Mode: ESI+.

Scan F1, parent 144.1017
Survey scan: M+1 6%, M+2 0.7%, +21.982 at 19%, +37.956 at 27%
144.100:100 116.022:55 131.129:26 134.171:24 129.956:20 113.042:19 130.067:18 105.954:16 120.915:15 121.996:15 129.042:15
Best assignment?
Tentative composition C7H14NO2+. Much of the strong signal is not assigned to this ion. Observed at 10.5 min. CE 15.

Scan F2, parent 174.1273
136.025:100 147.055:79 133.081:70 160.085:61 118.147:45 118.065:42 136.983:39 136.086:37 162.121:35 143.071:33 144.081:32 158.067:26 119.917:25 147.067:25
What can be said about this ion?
Losses from the precursor: C4H8 to 118.065. Tentative composition C12H16N+. This scan alone may not settle the call. Much of the strong signal is not assigned to this ion. The spectrum may be mixed. Observed at 10.8 min. CE 15.

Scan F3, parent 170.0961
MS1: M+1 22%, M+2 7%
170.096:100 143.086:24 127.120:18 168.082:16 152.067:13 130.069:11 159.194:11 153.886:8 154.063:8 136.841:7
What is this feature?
Losses from the precursor: HCN to 143.086. Tentative composition C12H12N+. Observed at 10.9 min. CE 15.

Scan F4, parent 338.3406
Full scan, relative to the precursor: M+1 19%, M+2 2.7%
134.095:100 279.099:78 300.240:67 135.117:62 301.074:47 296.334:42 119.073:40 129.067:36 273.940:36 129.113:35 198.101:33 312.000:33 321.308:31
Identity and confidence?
Tentative composition C22H44NO+. This scan alone may not settle the call. Much of the strong signal is not assigned to this ion. Observed at 10.9 min. CE 15.

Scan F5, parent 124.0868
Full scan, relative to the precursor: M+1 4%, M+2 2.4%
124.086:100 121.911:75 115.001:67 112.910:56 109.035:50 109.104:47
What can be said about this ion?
Tentative composition C6H10N3+. This scan alone may not settle the call. Much of the strong signal is not assigned to this ion. Observed at 10.9 min. CE 15.

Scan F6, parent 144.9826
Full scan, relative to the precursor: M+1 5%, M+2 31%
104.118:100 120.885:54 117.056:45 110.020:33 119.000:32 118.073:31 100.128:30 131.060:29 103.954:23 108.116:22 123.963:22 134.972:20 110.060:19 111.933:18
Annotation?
Tentative composition C5H2N2NaS+. This scan alone may not settle the call. Much of the strong signal is not assigned to this ion. Observed at 11.0 min. CE 15.

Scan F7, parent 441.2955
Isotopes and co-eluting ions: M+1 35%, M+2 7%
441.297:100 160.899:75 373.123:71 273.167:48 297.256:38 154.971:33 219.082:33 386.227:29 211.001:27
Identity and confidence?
Tentative composition C26H42NaO4+. This ion alone may not settle the call. Observed at 11.0 min. CE 15.

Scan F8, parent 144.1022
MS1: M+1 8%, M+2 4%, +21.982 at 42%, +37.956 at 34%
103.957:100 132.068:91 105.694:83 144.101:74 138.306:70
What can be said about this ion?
Ion formula C7H14NO2+; adduct and structure open. This scan alone may not settle the call. Much of the strong signal is not assigned to this ion. Observed at 11.3 min. CE 15.

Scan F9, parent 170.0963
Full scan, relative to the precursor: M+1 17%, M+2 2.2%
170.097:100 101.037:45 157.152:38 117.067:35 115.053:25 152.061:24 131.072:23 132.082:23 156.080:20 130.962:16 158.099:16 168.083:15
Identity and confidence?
Tentative composition C12H12N+. This scan alone may not settle the call. Observed at 11.5 min. CE 15.

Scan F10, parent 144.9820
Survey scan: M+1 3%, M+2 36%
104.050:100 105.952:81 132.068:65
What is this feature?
Tentative composition C5H2N2NaS+. This scan alone may not settle the call. Much of the strong signal is not assigned to this ion. Observed at 11.6 min. CE 15.

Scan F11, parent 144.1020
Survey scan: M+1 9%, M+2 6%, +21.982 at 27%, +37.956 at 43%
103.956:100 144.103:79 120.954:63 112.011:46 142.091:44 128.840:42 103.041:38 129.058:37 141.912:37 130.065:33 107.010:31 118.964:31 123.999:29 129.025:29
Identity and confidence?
Tentative composition C7H14NO2+. Much of the strong signal is not assigned to this ion. Observed at 11.7 min. CE 15.

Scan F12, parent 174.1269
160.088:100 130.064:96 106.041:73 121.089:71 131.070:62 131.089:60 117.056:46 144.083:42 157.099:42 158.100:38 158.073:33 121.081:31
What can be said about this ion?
Tentative composition C12H16N+. Much of the strong signal is not assigned to this ion. The spectrum may be mixed. Observed at 11.7 min. CE 15.

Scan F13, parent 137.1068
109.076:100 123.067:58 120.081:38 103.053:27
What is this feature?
Losses from the precursor: NH3 to 120.081, C2H4 to 109.076. Ion C8H13N2+, likely [M+H]+ of C8H12N2; structure open. The spectrum may be mixed. Observed at 11.8 min. CE 15.

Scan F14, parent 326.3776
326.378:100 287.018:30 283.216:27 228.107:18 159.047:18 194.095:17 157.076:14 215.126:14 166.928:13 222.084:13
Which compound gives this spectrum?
Tentative composition C22H48N+. This scan alone may not settle the call. Much of the strong signal is not assigned to this ion. The spectrum may be mixed. Observed at 11.9 min. CE 15.

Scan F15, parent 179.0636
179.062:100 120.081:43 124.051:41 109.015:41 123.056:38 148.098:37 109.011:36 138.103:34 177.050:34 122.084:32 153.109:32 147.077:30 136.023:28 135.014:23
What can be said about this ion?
Ion formula C9H11N2S+; adduct and structure open. This scan alone may not settle the call. The spectrum may be mixed. Observed at 12.0 min. CE 15.

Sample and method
Mass spectrometer: Waters SYNAPT G2-S
